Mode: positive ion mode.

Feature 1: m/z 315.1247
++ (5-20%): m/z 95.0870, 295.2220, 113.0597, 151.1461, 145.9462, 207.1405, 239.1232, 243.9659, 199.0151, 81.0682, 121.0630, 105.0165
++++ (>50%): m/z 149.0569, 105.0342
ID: Tentative composition C18H19O5+. Some main peaks are unassigned, so the spectrum may be mixed. Elutes at 522 s.

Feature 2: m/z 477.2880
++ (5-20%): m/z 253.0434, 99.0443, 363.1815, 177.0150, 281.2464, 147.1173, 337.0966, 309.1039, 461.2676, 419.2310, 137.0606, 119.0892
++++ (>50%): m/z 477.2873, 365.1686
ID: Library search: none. No confident formula. Small ions: 147.1173 C11H15+. Elutes at 524 s.

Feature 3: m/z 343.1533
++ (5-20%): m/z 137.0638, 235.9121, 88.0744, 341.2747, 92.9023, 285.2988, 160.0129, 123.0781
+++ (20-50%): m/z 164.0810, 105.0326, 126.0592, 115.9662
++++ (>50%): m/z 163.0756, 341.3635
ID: Ion formula C20H23O5+; adduct and structure open. This scan alone may not settle the call. Some main peaks are unassigned, so the spectrum may be mixed. Elutes at 524 s.

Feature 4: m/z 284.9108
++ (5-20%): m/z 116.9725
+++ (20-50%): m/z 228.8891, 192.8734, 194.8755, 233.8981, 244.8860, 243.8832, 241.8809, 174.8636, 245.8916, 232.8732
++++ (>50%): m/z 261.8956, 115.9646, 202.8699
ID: Likely inorganic or metal-containing ion. This scan alone may not settle the call. Elutes at 531 s.

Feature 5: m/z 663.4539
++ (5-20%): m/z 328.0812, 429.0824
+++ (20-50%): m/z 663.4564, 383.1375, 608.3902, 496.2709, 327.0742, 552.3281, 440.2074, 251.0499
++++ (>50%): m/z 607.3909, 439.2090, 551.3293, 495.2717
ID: Ion C42H64O4P+, likely [M+H]+ of C42H63O4P; structure open. Elutes at 546 s.

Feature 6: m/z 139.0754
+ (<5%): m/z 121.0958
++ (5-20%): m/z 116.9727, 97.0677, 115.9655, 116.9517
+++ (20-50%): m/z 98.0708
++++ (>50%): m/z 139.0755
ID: Ion C8H11O2+, likely [M+H]+ of C8H10O2; structure open. Elutes at 546 s.

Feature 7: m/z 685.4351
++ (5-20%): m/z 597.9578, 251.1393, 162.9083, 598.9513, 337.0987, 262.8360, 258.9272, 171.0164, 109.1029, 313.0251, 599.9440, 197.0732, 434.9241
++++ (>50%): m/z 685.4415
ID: Ion formula C42H63NaO4P+; adduct and structure open. This ion alone may not settle the call. Elutes at 551 s.

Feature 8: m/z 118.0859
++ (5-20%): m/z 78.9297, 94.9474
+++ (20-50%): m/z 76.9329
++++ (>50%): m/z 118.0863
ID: Tentative composition C5H12NO2+. This scan alone may not settle the call. Elutes at 552 s.

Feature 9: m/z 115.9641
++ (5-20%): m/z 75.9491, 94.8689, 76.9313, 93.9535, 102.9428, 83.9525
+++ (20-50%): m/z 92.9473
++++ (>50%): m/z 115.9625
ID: Likely inorganic or metal-containing ion. This scan alone may not settle the call. Elutes at 553 s.

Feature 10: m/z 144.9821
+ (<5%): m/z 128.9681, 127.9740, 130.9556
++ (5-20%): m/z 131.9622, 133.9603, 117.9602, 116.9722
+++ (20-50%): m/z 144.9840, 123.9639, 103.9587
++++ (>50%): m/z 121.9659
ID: Likely inorganic or metal-containing ion. Elutes at 555 s.

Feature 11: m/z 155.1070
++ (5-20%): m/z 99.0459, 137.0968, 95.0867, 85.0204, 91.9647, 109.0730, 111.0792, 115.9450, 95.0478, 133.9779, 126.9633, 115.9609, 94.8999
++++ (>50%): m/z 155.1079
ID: Ion formula C9H15O2+; adduct and structure open. This scan alone may not settle the call. Elutes at 561 s.

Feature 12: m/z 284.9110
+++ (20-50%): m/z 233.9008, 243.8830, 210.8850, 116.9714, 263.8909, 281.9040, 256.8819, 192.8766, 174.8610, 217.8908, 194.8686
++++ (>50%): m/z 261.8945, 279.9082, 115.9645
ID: Likely inorganic or metal-containing ion. Elutes at 563 s.

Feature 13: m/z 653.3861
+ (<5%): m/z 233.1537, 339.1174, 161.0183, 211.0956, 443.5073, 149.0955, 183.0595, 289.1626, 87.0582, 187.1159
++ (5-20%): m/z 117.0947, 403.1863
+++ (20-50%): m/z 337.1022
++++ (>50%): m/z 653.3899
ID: Tentative composition C35H57O11+. This scan alone may not settle the call. Elutes at 565 s.

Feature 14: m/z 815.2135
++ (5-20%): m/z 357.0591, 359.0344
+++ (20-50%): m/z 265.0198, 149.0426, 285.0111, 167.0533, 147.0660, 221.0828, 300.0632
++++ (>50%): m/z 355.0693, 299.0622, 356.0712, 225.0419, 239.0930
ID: Likely siloxane background ion. Elutes at 568 s.

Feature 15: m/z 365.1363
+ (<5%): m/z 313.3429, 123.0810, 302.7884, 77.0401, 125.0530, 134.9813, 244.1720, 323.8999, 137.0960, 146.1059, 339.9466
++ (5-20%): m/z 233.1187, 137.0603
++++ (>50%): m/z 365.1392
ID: Tentative composition C20H22NaO5+. Elutes at 575 s.

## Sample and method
Acquired on: maXis
Run type: pooled QC
Title: CMI - UVA Fecal Metabolomics 10.11.2018
